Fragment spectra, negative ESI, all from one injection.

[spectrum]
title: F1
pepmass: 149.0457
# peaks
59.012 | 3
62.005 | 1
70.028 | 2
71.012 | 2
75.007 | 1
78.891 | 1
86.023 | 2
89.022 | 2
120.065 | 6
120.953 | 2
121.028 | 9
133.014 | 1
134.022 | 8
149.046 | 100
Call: Ion formula probably C5H9O5-. This ion alone may not settle the call. Eluted at 3.6 min. CE 30.

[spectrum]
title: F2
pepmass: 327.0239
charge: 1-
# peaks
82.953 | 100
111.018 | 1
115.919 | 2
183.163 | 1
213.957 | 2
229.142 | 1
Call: Tentative formulas, best first: C14H12ClO7- (score 0.21, explains 62%). Eluted at 3.6 min. CE 30.

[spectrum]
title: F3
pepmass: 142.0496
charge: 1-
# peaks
71.012 | 4 <C3H3O2->
71.049 | 3 <C4H7O->
85.028 | 3 <C4H5O2->
87.043 | 2 <C4H7O2->
90.044 | 2
91.118 | 2
97.028 | 2 <C5H5O2->
97.930 | 4
98.023 | 10 <C4H4NO2->
98.060 | 3 <C5H8NO->
99.043 | 5 <C5H7O2->
99.924 | 5
100.039 | 4 <C4H6NO2->
142.050 | 100 <C6H8NO3- precursor>
Call: Likely formula C6H9NO3 ([M-H]-, ion C6H8NO3-). Eluted at 3.6 min. CE 30.

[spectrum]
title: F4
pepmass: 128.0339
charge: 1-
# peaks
57.033 | 1 <C3H5O->
82.028 | 2 <C4H4NO->
84.044 | 1 <C4H6NO->
85.028 | 3 <C4H5O2->
101.023 | 1 <C4H5O3->
128.034 | 100 <C5H6NO3- precursor>
Call: Ion formula probably C5H6NO3-. This scan alone may not settle the call. Eluted at 3.6 min. CE 30.

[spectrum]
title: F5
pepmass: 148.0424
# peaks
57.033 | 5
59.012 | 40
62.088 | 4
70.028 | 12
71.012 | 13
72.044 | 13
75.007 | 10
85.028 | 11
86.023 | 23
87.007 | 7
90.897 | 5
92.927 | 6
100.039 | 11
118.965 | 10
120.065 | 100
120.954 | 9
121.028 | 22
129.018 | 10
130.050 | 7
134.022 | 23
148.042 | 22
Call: Mass differences fit CH4S to 100.039. Small ions: 86.023 C3H4NO2-, 72.044 C3H6NO-, 71.012 C3H3O2-, 70.028 C3H4NO-, 59.012 C2H3O2-, 57.033 C3H5O-. Eluted at 3.6 min. CE 30.

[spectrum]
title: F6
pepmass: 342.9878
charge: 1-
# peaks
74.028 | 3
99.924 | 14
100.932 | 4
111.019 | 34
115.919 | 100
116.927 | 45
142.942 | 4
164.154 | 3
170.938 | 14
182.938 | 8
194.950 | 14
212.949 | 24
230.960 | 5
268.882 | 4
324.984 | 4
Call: Reads as inorganic or metal-containing ion. Eluted at 3.6 min. CE 30.

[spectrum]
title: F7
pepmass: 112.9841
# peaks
57.033 | 3
68.994 | 100 <CF3->
69.033 | 6
70.028 | 2
85.028 | 8
112.984 | 6 <C2F3O2- precursor>
Call: [M-H]- of C2HF3O2, probably Trifluoroacetic acid, O=C(O)C(F)(F)F. Eluted at 3.5 min. CE 30.
Possible structures for C2HF3O2 [M-H]- (probability): 0.81 Trifluoroacetic acid, O=C(O)C(F)(F)F; 0.19 other

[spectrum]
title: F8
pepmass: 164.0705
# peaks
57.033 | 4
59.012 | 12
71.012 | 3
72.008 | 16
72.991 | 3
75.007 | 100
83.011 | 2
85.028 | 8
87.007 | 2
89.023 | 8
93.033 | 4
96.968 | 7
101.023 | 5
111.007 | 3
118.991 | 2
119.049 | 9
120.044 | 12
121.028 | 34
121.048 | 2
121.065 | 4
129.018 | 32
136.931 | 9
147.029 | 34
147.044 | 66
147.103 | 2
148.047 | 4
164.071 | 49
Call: The ion is C9H10NO2-. Eluted at 3.5 min. CE 30.

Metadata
Organism or sample type: Mus musculus
Acquired on: Thermo Q Exactive Orbitrap
Preparation in this study: 20 mg kidney homogenized in cold methanol with 2-chlorophenylalanine, filtered; HSS T3 reversed-phase UPLC, Q Exactive Orbitrap, positive and negative modes.
Method: negative mode
Strain: C57BL/6
Material: kidney
Treatment: unilateral ischemia-reperfusion (UIR)
Time: day 21 after surgery
Project: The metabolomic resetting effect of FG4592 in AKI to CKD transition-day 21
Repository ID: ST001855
